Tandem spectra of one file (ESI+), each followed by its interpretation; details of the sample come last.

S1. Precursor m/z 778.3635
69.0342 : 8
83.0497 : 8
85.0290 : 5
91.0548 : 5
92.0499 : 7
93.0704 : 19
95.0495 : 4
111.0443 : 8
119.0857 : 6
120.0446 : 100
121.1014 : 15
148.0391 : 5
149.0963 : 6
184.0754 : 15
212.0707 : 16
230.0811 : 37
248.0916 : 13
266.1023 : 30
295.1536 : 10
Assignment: Low-mass fragments fit 149.0963 C10H13O+, 121.1014 C9H13+, 119.0857 C9H11+, 111.0443 C6H7O2+, 93.0704 C7H9+, 92.0499 C6H6N+, 85.0290 C4H5O2+. CE 27.5.

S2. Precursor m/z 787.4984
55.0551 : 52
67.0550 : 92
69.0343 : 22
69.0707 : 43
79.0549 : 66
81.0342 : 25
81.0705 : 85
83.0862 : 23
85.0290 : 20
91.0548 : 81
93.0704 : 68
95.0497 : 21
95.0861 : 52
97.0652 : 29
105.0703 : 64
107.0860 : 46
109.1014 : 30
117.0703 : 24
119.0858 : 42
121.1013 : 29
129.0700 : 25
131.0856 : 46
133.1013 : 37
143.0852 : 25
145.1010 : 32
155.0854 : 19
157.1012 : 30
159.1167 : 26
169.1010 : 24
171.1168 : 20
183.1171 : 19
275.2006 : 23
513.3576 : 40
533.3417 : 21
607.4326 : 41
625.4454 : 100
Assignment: Precursor loses C6H10O5 to 625.4454. Low-mass fragments fit 171.1168 C13H15+, 169.1010 C13H13+, 159.1167 C12H15+, 157.1012 C12H13+, 155.0854 C12H11+, 145.1010 C11H13+, 143.0852 C11H11+, 133.1013 C10H13+, 131.0856 C10H11+, 129.0700 C10H9+, 121.1013 C9H13+, 119.0858 C9H11+, 117.0703 C9H9+, 109.1014 C8H13+, 107.0860 C8H11+, 105.0703 C8H9+, 97.0652 C6H9O+, 95.0861 C7H11+, 95.0497 C6H7O+, 93.0704 C7H9+, 91.0548 C7H7+. CE 27.5.

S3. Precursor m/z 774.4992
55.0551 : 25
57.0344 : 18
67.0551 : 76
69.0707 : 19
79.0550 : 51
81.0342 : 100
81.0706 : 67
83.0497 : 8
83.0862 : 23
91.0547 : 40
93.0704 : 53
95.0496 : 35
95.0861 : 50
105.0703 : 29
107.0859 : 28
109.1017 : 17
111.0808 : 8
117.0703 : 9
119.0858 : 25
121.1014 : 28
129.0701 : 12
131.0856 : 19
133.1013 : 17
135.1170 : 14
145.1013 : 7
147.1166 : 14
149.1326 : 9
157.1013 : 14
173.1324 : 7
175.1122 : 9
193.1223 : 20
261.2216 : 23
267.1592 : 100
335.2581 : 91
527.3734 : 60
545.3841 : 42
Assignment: Low-mass fragments fit 173.1324 C13H17+, 157.1013 C12H13+, 149.1326 C11H17+, 147.1166 C11H15+, 145.1013 C11H13+, 135.1170 C10H15+, 133.1013 C10H13+, 131.0856 C10H11+, 129.0701 C10H9+, 121.1014 C9H13+, 119.0858 C9H11+, 117.0703 C9H9+, 111.0808 C7H11O+, 109.1017 C8H13+, 107.0859 C8H11+, 105.0703 C8H9+, 95.0861 C7H11+, 95.0496 C6H7O+, 93.0704 C7H9+, 91.0547 C7H7+, 83.0497 C5H7O+. CE 27.5.

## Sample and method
Study organism: Albizia julibrissin
MS platform: Q Exactive
Study: Reference metabolome of Albizia julibrissin, several tissues, redundant spectra removed
